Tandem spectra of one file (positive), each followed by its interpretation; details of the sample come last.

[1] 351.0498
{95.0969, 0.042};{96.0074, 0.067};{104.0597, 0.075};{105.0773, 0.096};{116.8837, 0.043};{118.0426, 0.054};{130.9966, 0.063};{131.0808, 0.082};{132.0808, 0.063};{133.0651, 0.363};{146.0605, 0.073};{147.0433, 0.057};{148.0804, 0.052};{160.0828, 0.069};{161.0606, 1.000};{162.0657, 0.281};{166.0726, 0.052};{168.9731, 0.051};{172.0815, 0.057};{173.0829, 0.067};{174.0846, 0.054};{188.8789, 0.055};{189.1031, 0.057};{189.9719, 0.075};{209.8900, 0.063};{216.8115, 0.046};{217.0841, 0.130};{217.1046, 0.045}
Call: Unknown. Observed at 240 s.

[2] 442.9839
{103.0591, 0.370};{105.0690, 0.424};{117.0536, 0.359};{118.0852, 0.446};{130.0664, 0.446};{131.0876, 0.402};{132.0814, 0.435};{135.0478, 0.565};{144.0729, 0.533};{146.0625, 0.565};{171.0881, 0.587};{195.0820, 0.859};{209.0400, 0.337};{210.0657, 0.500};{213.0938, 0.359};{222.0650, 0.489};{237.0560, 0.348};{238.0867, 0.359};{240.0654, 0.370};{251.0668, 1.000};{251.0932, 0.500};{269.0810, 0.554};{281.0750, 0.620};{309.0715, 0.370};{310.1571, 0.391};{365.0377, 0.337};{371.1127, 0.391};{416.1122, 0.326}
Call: Low-mass fragments fit 118.0852 C5H12NO2+, 117.0536 C5H9O3+. Observed at 309 s.

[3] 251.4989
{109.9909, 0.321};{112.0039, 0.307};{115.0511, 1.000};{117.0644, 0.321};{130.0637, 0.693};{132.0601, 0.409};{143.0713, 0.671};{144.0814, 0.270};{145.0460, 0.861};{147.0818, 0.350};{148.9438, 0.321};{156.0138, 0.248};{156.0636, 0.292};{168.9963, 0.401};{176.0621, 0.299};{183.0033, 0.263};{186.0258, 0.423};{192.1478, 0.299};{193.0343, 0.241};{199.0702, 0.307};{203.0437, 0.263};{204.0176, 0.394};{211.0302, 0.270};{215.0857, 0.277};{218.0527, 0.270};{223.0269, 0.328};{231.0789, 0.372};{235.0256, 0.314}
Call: No confident match or formula. Observed at 310 s.

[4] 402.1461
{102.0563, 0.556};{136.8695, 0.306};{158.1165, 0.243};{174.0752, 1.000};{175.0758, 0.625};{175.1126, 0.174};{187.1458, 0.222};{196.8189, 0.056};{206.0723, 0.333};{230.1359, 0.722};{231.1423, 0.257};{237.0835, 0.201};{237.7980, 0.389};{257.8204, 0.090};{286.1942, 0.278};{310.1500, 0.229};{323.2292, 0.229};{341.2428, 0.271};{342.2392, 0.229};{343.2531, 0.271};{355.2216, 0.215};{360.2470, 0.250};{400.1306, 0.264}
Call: Low-mass fragments fit 102.0563 C4H8NO2+. Formula candidates: C20H24N3O4S+ (score 0.26, explains 64%). Observed at 303 s.

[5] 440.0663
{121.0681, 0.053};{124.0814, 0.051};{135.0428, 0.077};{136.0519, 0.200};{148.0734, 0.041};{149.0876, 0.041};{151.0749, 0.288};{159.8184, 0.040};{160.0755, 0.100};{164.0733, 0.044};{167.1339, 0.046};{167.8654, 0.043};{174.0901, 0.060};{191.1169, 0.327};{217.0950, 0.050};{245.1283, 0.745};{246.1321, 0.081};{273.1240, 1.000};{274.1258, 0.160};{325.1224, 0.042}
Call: Formula candidates: C15H22NO10S2+ (score 0.20, explains 85%). Observed at 212 s.

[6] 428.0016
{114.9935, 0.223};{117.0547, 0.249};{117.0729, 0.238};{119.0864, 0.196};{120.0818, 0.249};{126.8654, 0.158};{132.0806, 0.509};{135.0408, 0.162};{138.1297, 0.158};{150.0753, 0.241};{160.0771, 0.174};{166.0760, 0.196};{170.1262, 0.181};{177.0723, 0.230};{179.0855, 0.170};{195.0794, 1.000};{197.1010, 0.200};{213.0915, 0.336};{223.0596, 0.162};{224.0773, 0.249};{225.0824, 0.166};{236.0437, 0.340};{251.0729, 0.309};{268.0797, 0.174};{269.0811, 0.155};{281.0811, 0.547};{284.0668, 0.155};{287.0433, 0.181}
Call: Low-mass fragments fit 138.1297 C9H16N+, 117.0547 C5H9O3+. Observed at 303 s.

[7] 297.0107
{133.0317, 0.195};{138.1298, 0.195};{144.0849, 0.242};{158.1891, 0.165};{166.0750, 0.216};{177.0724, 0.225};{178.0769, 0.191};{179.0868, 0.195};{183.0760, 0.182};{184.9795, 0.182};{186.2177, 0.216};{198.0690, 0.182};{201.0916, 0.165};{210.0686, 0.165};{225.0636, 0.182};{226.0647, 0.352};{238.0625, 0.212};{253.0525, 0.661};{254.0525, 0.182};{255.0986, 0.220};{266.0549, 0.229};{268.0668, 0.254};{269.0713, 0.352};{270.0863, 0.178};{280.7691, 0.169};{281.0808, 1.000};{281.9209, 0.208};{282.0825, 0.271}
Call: Unknown. Observed at 351 s.

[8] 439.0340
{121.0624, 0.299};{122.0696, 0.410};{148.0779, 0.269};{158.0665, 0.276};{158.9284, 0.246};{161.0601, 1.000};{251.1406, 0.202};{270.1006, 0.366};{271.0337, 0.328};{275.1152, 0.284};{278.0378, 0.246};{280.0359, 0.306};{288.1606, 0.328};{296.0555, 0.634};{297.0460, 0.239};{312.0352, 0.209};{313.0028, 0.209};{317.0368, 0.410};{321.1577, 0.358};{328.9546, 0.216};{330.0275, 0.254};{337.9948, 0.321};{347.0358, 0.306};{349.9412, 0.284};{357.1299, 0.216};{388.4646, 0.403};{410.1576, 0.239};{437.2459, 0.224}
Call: Formula candidates: C15H21BrKN4O4+ (score 0.24, explains 90%). Observed at 263 s.

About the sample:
Instrument: maXis
Study design: Spectral library of NIH Natural Product Library compounds, each acquired as a single pure compound at 10 µM in methanol by LC-MS/MS. There is no biological comparison; the runs serve as reference spectra.
Sample metadata: material: natural product library compound MLS001049018; method: Bruker maXis qTOF, positive ESI, C18 reversed phase LC-MS/MS; run type: standard
Project: NIH Natural Products Library
